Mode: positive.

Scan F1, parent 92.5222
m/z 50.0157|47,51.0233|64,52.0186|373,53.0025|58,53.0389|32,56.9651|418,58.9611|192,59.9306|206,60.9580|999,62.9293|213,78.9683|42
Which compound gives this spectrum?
No formula scored well. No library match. tR 6.7 min.

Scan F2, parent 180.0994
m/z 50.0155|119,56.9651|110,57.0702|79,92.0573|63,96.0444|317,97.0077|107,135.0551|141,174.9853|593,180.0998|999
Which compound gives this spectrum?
Ion formula C8H15NNaO2+; adduct and structure open. Another ion of the same compound would help confirm this. tR 4.5 min.

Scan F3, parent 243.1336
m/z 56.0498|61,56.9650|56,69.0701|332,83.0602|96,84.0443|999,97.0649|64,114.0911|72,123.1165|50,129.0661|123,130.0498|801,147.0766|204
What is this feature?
Ion C11H19N2O4+, likely [M+H]+ of C11H18N2O4; structure open. Class: Carboxylic acids and derivatives. tR 5.3 min.
Assigned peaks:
56.0498 = C3H6N+
69.0701 = C5H9+
83.0602 = C4H7N2+
84.0443 = C4H6NO+
97.0649 = C6H9O+
114.0911 = C6H12NO+
123.1165 = C9H15+
129.0661 = C5H9N2O2+
130.0498 = C5H8NO3+
147.0766 = C5H11N2O3+

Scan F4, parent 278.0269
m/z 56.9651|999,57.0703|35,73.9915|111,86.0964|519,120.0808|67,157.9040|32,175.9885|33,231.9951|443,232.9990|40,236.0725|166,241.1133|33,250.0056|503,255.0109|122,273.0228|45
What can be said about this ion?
No formula scored well. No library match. tR 6.1 min.

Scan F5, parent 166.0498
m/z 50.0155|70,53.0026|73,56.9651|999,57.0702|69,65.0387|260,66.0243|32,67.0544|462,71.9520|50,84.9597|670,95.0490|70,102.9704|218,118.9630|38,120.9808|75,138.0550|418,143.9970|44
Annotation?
Ion formula probably C8H8NO3+. This spectrum alone may not be enough to confirm it. Some main peaks are unassigned, so the spectrum may be mixed. tR 4.8 min.

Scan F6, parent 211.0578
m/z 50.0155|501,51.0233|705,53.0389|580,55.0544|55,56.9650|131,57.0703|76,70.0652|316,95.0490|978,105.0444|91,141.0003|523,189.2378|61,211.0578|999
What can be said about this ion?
Small ions: 105.0444 C6H5N2+, 95.0490 C6H7O+, 57.0703 C4H9+, 55.0544 C4H7+, 53.0389 C4H5+, 51.0233 C4H3+. No formula scored well. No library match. tR 4.4 min.

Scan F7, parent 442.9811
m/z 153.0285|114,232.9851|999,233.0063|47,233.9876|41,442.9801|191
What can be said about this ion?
Likely inorganic or metal-containing ion. tR 5.6 min.

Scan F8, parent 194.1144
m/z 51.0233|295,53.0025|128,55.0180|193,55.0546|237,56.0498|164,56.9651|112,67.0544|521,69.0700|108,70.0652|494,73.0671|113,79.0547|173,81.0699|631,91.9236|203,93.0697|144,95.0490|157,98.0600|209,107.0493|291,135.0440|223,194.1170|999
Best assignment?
Ion formula probably C11H16NO2+. tR 6.0 min.
Assigned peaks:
51.0233 = C4H3+
53.0025 = C3HO+
55.0180 = C3H3O+
55.0546 = C4H7+
56.0498 = C3H6N+
67.0544 = C5H7+
69.0700 = C5H9+
70.0652 = C4H8N+
79.0547 = C6H7+
81.0699 = C6H9+
93.0697 = C7H9+
95.0490 = C6H7O+
98.0600 = C5H8NO+
107.0493 = C7H7O+
135.0440 = C8H7O2+
194.1170 = C11H16NO2+ precursor

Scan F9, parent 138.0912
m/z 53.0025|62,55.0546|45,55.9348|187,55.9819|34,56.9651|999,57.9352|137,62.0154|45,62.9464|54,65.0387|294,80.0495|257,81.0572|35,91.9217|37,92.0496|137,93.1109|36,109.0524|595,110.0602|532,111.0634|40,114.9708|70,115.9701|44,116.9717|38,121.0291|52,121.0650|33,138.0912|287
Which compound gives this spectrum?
Ion formula C8H12NO+; adduct and structure open. tR 5.8 min.
Assigned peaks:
53.0025 = C3HO+
55.0546 = C4H7+
65.0387 = C5H5+
80.0495 = C5H6N+
92.0496 = C6H6N+
109.0524 = C6H7NO+•
110.0602 = C6H8NO+
138.0912 = C8H12NO+ precursor

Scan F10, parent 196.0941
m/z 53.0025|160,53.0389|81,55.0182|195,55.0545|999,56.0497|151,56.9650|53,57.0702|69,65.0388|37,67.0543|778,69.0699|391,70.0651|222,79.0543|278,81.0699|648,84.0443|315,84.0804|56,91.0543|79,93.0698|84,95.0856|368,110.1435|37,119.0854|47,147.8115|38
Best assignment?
Ion formula probably C8H15NNaO3+. Another ion of the same compound would help confirm this. tR 4.9 min.
Assigned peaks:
53.0025 = C3HO+
53.0389 = C4H5+
55.0182 = C3H3O+
55.0545 = C4H7+
56.0497 = C3H6N+
57.0702 = C4H9+
67.0543 = C5H7+
69.0699 = C5H9+
70.0651 = C4H8N+
79.0543 = C6H7+
81.0699 = C6H9+
84.0443 = C4H6NO+
84.0804 = C5H10N+
91.0543 = C7H7+
93.0698 = C7H9+
95.0856 = C7H11+

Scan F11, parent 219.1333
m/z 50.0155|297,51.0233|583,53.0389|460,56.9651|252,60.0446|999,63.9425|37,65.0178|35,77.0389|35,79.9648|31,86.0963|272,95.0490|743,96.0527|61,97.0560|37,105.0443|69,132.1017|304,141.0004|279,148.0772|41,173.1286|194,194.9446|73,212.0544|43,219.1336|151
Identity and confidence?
Tentatively Serylleucine, CC(C)CC(NC(=O)C(N)CO)C(=O)O or a related isomer (C9H18N2O4, [M+H]+). Class: Carboxylic acids and derivatives. This scan alone may not settle the call. tR 3.7 min.
Assigned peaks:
50.0155 = C4H2+•
51.0233 = C4H3+
53.0389 = C4H5+
60.0446 = C2H6NO+
86.0963 = C5H12N+
95.0490 = C6H7O+
105.0443 = C6H5N2+
132.1017 = C6H14NO2+
173.1286 = C8H17N2O2+
219.1336 = C9H19N2O4+ precursor
Structure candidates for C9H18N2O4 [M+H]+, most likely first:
Serylleucine, CC(C)CC(NC(=O)C(N)CO)C(=O)O (0.63)
Ser-Ile, CCC(C)C(NC(=O)C(N)CO)C(=O)O (0.04)
something else (0.33)

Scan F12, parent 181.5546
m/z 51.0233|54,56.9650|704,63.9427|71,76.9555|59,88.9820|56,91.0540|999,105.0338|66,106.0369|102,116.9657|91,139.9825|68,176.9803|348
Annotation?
No formula scored well. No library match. tR 5.2 min.

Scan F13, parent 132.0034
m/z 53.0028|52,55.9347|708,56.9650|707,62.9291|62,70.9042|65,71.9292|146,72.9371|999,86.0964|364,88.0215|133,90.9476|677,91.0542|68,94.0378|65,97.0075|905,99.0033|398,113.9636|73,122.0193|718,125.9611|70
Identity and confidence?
No formula scored well. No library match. tR 4.4 min.

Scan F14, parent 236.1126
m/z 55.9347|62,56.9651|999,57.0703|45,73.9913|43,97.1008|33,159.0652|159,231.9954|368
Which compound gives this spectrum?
Ion formula C9H18NO6+; adduct and structure open. Some main peaks are unassigned, so the spectrum may be mixed. tR 6.9 min.

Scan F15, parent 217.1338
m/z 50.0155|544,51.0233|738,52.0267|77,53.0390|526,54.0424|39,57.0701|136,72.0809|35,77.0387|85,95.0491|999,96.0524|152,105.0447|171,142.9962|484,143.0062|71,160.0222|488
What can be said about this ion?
Candidate ion formulas, none certain: C13H17N2O+ (score 0.68, explains 59%). If right, neutral C13H16N2O, [M+H]+. If C13H17N2O+: fragment formulas: 105.0447 C6H5N2+, 95.0491 C6H7O+, 77.0387 C6H5+, 57.0701 C4H9+, 53.0390 C4H5+, 51.0233 C4H3+. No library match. tR 3.8 min.

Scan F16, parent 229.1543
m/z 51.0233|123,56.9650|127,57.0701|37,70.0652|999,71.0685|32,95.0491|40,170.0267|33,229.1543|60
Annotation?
Tentatively Pro-ile, CCC(C)C(NC(=O)C1CCCN1)C(=O)O or a related isomer (C11H20N2O3, [M+H]+). tR 4.3 min.
Assigned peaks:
51.0233 = C4H3+
70.0652 = C4H8N+
95.0491 = C6H7O+
229.1543 = C11H21N2O3+ precursor
Structure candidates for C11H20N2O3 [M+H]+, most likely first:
Pro-ile, CCC(C)C(NC(=O)C1CCCN1)C(=O)O (0.23)
something else (0.77)

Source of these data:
Organism or sample type: Homo sapiens
Acquired on: Q Exactive
Material: plasma
Clinical group: first episode psychosis
Project: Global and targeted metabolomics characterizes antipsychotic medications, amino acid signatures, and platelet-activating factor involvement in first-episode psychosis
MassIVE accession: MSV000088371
